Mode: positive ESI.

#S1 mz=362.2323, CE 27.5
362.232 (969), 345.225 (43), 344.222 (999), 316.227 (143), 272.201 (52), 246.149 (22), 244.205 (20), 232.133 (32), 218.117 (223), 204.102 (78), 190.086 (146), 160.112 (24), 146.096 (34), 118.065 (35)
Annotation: Precursor loses H2O to 344.222, CH2O2 to 316.227. Main product ions: 218.117 C13H16NO2+, 204.102 C12H14NO2+, 190.086 C11H12NO2+. The ion is C21H32NO4+.

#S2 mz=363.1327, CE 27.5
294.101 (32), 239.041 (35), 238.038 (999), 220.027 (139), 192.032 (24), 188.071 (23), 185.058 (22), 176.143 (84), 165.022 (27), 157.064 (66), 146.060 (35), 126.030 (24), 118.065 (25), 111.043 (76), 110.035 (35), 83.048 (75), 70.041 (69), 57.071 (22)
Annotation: Unknown.

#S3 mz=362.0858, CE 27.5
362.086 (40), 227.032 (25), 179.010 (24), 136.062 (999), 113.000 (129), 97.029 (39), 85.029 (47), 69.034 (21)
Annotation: Likely formula C11H16N5O7P ([M+H]+, ion C11H17N5O7P+). Confidence 0.97.
Chance of each structure for C11H16N5O7P [M+H]+: 0.16 COP(=O)(O)OCC1OC(n2cnc3c(N)ncnc32)C(O)C1O; 0.84 not listed

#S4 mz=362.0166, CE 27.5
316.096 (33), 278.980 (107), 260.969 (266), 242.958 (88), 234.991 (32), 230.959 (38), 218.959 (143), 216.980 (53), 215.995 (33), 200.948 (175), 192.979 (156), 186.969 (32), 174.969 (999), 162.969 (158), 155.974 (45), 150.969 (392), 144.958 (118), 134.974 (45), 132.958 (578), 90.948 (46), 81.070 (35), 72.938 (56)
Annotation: Likely inorganic or metal-containing ion. Confidence 0.65.

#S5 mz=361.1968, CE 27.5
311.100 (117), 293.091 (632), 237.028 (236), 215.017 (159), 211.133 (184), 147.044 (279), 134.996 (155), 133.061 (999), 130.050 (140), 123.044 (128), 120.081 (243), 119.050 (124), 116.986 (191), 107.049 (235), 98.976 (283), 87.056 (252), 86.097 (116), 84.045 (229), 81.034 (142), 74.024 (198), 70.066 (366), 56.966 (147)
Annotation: Low-mass fragments fit 120.081 C8H10N+, 107.049 C7H7O+, 87.056 C3H7N2O+.

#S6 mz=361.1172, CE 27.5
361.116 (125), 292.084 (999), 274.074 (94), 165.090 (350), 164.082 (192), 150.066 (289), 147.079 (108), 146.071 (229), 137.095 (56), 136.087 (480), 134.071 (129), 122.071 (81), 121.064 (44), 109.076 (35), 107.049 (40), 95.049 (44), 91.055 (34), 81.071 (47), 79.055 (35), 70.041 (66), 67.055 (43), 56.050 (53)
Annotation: Low-mass fragments fit 150.066 C7H8N3O+, 146.071 C8H8N3+, 136.087 C7H10N3+. Ranked ion formulas (unconfirmed): C13H21N4O6S+ (score 0.16, explains 91%); C16H18ClN6O2+ (score 0.11, explains 91%).

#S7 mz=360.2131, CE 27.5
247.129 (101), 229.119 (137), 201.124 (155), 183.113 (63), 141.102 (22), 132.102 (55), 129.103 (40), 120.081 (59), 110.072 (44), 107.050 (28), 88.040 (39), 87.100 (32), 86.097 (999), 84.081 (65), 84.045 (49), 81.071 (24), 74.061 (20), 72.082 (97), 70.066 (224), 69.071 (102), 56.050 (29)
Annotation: Fragments: 247.129 C10H19N2O5+, 229.119 C10H17N2O4+, 201.124 C9H17N2O3+, 86.097 C5H12N+, 70.066 C4H8N+, 69.071 C5H9+. [M+H]+ of C16H29N3O6; a weak lead is Leu-Asp-Ile, CCC(C)C(NC(=O)C(CC(=O)O)NC(=O)C(N)CC(C)C)C(=O)O or something close to it. Confidence 0.51.
Chance of each structure for C16H29N3O6 [M+H]+: 0.13 Ile-Asp-Ile, CCC(C)C(N)C(=O)NC(CC(=O)O)C(=O)NC(C(=O)O)C(C)CC; 0.08 Leu-Asp-Ile, CCC(C)C(NC(=O)C(CC(=O)O)NC(=O)C(N)CC(C)C)C(=O)O; 0.06 Ile-Asp-Leu, CCC(C)C(N)C(=O)NC(CC(=O)O)C(=O)NC(CC(C)C)C(=O)O; 0.06 Leu-Asp-Leu, CC(C)CC(N)C(=O)NC(CC(=O)O)C(=O)NC(CC(C)C)C(=O)O; 0.67 not listed

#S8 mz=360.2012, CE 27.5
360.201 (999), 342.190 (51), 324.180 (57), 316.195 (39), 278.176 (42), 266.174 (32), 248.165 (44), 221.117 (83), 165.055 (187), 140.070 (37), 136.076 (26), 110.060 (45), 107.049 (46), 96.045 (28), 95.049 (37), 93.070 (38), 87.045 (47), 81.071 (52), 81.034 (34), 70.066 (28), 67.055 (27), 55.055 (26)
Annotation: Precursor loses 2 H2O to 324.180. Fragments: 165.055 C9H9O3+, 107.049 C7H7O+, 87.045 C4H7O2+, 81.071 C6H9+. Tentative composition C17H30NO7+. Confidence 0.80.

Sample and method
Species named by the depositors: Cucurbita moschata
MS platform: Q Exactive
Data set: Reference metabolome of Cucurbita moschata, several tissues, redundant spectra removed
